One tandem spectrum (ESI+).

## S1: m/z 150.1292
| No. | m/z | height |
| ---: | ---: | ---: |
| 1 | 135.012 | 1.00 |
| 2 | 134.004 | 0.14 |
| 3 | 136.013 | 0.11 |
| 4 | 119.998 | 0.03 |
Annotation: Ion formula probably C10H16N+. This scan alone may not settle the call. Retention time: 339 s.

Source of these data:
Instrument: micrOTOF-Q II
This injection: run type: blank
Data set: Tomato Plant 3D Swabs with controls
Keywords: plants, microbiome, soil
Accession: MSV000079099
